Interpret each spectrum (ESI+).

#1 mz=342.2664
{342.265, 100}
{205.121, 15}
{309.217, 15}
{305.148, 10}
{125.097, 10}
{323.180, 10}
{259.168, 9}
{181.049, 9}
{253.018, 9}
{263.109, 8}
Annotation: Ion formula probably C19H36NO4+. A better scan would help confirm this. Retention 3.8 min.

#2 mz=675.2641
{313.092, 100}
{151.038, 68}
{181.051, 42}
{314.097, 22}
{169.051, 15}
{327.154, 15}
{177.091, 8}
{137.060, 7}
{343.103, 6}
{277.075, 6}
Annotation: [M+H]+ of C34H42O14; a weak lead is COc1cc(CC(CO)C(CO)Cc2ccc(OC3OC(COC(=O)c4ccc(O)c(OC)c4)C(O)C(O)C3O)c(OC)c2)ccc1O or something close to it. Likely class: Lignan glycosides. (p = 0.55). Retention 3.7 min.
Assigned peaks: 137.060 = C8H9O2+ | 151.038 = C8H7O3+ | 177.091 = C11H13O2+ | 277.075 = C7H17O11+ | 313.092 = C14H17O8+ | 343.103 = C15H19O9+
Chance of each structure for C34H42O14 [M+H]+: 0.55 COc1cc(CC(CO)C(CO)Cc2ccc(OC3OC(COC(=O)c4ccc(O)c(OC)c4)C(O)C(O)C3O)c(OC)c2)ccc1O | 0.45 other

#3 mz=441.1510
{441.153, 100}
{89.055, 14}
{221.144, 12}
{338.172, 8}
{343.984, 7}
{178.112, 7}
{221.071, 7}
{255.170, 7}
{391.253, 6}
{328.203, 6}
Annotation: Ion formula probably C22H26NaO8+. A better scan would help confirm this. Retention 3.8 min.

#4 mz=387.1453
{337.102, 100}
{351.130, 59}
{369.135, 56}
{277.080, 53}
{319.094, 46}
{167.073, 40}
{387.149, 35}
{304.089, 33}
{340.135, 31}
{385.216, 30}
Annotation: Ion formula C21H23O7+; adduct and structure open. A better scan would help confirm this. Some main peaks are unassigned, so the spectrum may be mixed. Retention 3.9 min.

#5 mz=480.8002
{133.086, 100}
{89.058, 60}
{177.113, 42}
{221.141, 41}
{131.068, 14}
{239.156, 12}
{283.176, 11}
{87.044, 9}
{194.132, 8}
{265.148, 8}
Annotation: Fragments with one fitting formula: 89.058 C4H9O2+, 87.044 C4H7O2+. Commonly read as 89.058 (polyethylene glycol unit), though other structures fit. Retention 3.6 min.

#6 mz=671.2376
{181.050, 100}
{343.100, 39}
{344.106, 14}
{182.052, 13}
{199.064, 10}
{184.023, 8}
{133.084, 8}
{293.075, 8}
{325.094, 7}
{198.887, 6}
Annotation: Ion formula probably C34H39O14+. A better scan would help confirm this. (p = 0.71). Retention 3.6 min.
Assigned peaks: 181.050 = C9H9O4+ | 343.100 = C15H19O9+

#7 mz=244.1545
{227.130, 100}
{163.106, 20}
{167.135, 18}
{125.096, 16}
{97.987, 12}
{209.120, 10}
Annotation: Ion formula C12H22NO4+; adduct and structure open. A better scan would help confirm this. Retention 3.8 min.

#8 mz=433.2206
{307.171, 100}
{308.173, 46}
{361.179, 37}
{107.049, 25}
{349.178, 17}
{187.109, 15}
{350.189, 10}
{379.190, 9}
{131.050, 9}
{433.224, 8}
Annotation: Ion formula probably C24H33O7+. (p = 0.53). Retention 3.7 min.
Assigned peaks: 107.049 = C7H7O+ | 307.171 = C21H23O2+ loss of C3H10O5 | 349.178 = C23H25O3+ loss of CH8O4 | 350.189 = C23H26O3+• | 361.179 = C24H25O3+ loss of H8O4 | 379.190 = C24H27O4+ loss of 3 H2O | 433.224 = precursor

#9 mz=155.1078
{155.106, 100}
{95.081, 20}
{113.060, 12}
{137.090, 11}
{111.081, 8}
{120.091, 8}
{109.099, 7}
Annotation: Ion formula probably C9H15O2+. A better scan would help confirm this. Retention 3.7 min.

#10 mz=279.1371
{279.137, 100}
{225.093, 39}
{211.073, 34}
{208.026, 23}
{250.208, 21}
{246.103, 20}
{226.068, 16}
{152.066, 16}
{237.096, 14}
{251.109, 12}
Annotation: Ion formula probably C19H19O2+. A better scan would help confirm this. Retention 3.6 min.

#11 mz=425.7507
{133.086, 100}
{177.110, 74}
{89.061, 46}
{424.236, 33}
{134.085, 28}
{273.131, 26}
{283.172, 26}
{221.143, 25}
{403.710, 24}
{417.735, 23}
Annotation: Fragments with one fitting formula: 133.086 C6H13O3+, 89.061 C4H9O2+. Commonly read as 133.086 (polyethylene glycol unit), 89.061 (polyethylene glycol unit), though other structures fit. Retention 3.4 min.

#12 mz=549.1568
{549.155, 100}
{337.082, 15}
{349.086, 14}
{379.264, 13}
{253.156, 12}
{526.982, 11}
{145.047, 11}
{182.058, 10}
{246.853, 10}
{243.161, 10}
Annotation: Ion formula probably C24H30NaO13+. (p = 0.80). Retention 3.4 min.
Assigned peaks: 145.047 = C4H10NaO4+ | 182.058 = C9H10O4+• | 253.156 = C16H22NaO+ | 549.155 = precursor

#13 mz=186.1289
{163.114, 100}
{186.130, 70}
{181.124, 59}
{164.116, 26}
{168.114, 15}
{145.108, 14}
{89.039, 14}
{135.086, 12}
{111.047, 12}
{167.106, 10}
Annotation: Fragments with one fitting formula: 89.039 C7H5+. Retention 3.5 min.

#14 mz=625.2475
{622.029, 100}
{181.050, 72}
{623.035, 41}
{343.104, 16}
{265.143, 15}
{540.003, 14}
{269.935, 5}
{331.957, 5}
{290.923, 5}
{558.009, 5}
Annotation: Ion formula probably C30H41O14+. Some main peaks are unassigned, so the spectrum may be mixed. Retention 3.5 min.

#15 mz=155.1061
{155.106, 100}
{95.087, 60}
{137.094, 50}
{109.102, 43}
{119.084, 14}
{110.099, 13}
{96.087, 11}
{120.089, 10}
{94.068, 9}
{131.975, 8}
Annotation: Ion formula probably C9H15O2+. A better scan would help confirm this. Retention 3.7 min.

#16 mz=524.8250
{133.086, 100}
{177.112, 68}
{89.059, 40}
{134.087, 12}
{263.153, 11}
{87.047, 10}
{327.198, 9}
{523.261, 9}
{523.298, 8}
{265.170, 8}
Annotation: Fragments with one fitting formula: 133.086 C6H13O3+, 89.059 C4H9O2+. Commonly read as 133.086 (polyethylene glycol unit), 89.059 (polyethylene glycol unit), though other structures fit. Retention 3.6 min.

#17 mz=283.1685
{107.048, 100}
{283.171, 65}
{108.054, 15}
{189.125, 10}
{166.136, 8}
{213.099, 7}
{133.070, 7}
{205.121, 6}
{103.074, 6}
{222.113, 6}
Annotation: Ion formula probably C19H23O2+. A better scan would help confirm this. (p = 0.83). Retention 3.8 min.
Assigned peaks: 103.074 = C5H11O2+ loss of C14H12 | 107.048 = C7H7O+ loss of C12H16O | 205.121 = C13H17O2+ loss of C6H6 | 283.171 = precursor
Chance of each structure for C19H22O2 [M+H]+: 0.10 4-[1-(4-hydroxyphenyl)-3-methylcyclohexyl]phenol, CC1CCCC(c2ccc(O)cc2)(c2ccc(O)cc2)C1 | 0.90 other

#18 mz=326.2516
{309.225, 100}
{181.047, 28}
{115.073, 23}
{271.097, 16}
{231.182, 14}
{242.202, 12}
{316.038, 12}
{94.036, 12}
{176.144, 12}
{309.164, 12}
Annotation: Ion formula probably C15H36NO6+. A better scan would help confirm this. Retention 3.4 min.

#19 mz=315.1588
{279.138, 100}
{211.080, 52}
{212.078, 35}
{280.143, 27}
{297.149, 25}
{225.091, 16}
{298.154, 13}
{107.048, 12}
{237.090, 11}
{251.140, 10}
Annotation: [M+H]+ of C19H22O4; a weak lead is Oc1ccc2cc1Oc1ccc(cc1)CCC(O)CC(O)CC2 or something close to it. (p = 0.50). Retention 3.6 min.
Assigned peaks: 107.048 = C7H7O+ | 225.091 = C15H13O2+ loss of C4H10O2 | 237.090 = C16H13O2+ loss of C3H10O2 | 279.138 = C19H19O2+ loss of 2 H2O | 297.149 = C19H21O3+ loss of H2O | 298.154 = C19H22O3+•
Chance of each structure for C19H22O4 [M+H]+: 0.18 Oc1ccc2cc1Oc1ccc(cc1)CCC(O)CC(O)CC2 | 0.04 Oc1ccc2cc1Oc1ccc(cc1)CCCCC(O)C(O)C2 (in silico) | 0.04 Oc1ccc2cc1Oc1ccc(cc1)C(O)CCCC(O)CC2 | 0.03 Oc1ccc2cc1Oc1ccc(cc1)C(O)CC(O)CCCC2 | 0.71 other

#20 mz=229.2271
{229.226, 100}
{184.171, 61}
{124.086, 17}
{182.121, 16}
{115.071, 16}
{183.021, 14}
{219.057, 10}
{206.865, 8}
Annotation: Ion formula C13H29N2O+; adduct and structure open. A better scan would help confirm this. Retention 3.4 min.

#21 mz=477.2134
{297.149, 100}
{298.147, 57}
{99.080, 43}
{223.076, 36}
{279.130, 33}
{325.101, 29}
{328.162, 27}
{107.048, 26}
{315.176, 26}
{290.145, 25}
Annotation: Ion formula probably C25H33O9+. A better scan would help confirm this. Some main peaks are unassigned, so the spectrum may be mixed. Retention 3.5 min.

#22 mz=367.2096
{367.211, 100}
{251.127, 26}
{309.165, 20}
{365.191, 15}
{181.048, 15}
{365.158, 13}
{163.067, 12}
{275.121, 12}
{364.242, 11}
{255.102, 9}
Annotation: Ion formula probably C18H32NaO6+. A better scan would help confirm this. Retention 3.5 min.

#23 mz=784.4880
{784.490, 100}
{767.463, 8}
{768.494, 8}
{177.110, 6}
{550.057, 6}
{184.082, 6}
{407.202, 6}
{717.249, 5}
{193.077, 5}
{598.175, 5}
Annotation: Ion formula probably C34H74NO18+. A better scan would help confirm this. Retention 3.4 min.

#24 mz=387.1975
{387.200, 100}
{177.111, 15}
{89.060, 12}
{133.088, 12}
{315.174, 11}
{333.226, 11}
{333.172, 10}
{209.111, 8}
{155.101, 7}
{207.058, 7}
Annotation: Fragments with one fitting formula: 89.060 C4H9O2+. Commonly read as 89.060 (polyethylene glycol unit), though other structures fit. Retention 3.7 min.

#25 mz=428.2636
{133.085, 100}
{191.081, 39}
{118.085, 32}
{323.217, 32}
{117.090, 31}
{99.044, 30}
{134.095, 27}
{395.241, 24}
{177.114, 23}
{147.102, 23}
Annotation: Ion formula probably C22H38NO7+. A better scan would help confirm this. Retention 3.5 min.

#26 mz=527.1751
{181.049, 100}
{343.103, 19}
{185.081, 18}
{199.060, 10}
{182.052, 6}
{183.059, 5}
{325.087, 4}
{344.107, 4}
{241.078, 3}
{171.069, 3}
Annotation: [M+H]+ of C24H30O13; a weak lead is COc1cc(C(=O)OCC2OC(Oc3cc(OC)c(OC)c(OC)c3)C(O)C(O)C2O)cc(OC)c1O or something close to it. Likely class: Tannins. (p = 0.52). Retention 3.4 min.
Assigned peaks: 181.049 = C9H9O4+ | 185.081 = C9H13O4+ | 199.060 = C9H11O5+ | 343.103 = C15H19O9+ loss of C9H12O4
Chance of each structure for C24H30O13 [M+H]+: 0.12 COc1cc(C(=O)OCC2OC(Oc3cc(OC)c(OC)c(OC)c3)C(O)C(O)C2O)cc(OC)c1O | 0.04 COc1cc(OC)c(OC2OC(COC(=O)c3cc(OC)c(O)c(OC)c3)C(O)C(O)C2O)c(OC)c1 (in silico) | 0.84 other

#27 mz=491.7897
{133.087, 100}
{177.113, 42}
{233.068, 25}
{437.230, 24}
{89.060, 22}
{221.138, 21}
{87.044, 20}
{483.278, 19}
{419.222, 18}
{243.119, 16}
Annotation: Fragments with one fitting formula: 89.060 C4H9O2+, 87.044 C4H7O2+. Commonly read as 89.060 (polyethylene glycol unit), though other structures fit. Retention 3.6 min.

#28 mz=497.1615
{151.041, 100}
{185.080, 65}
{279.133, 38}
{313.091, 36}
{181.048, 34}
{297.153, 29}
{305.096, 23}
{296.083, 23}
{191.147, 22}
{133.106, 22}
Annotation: Ion formula probably C23H29O12+. A better scan would help confirm this. Some main peaks are unassigned, so the spectrum may be mixed. Retention 3.5 min.

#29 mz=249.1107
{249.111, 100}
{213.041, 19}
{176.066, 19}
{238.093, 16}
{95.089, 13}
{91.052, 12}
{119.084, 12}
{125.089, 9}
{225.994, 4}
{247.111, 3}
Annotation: Ion formula probably C12H18NaO4+. A better scan would help confirm this. Retention 3.8 min.

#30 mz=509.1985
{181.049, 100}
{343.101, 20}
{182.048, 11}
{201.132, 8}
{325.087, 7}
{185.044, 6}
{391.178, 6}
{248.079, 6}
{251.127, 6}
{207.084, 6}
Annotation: Ion formula probably C25H33O11+. A better scan would help confirm this. (p = 0.75). Retention 3.4 min.
Assigned peaks: 181.049 = C9H9O4+ | 185.044 = C8H9O5+ | 251.127 = C14H19O4+ | 343.101 = C15H19O9+ loss of C10H14O2

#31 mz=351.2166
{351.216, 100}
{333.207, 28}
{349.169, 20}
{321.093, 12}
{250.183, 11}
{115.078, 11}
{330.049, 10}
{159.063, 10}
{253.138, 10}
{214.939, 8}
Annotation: Ion formula probably C20H31O5+. Retention 3.5 min.

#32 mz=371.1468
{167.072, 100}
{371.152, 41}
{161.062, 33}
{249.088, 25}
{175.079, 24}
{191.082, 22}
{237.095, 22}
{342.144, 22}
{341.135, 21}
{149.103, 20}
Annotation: Ion formula probably C19H24NaO6+. Retention 3.5 min.

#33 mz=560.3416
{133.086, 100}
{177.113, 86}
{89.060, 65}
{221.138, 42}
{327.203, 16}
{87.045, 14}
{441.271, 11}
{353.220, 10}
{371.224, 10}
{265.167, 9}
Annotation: Fragments with one fitting formula: 89.060 C4H9O2+, 87.045 C4H7O2+. Commonly read as 89.060 (polyethylene glycol unit), though other structures fit. Retention 3.7 min.

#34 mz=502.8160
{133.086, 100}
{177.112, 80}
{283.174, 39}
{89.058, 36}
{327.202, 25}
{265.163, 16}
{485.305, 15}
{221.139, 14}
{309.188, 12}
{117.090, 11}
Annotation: Fragments with one fitting formula: 133.086 C6H13O3+. Commonly read as 133.086 (polyethylene glycol unit), though other structures fit. Retention 3.6 min.

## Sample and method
Sample origin: Homo sapiens
Mass spectrometer: maXis
Preparation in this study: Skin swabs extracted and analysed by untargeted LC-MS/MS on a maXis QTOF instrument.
Run details: material: skin swab; clinical group: healthy
Data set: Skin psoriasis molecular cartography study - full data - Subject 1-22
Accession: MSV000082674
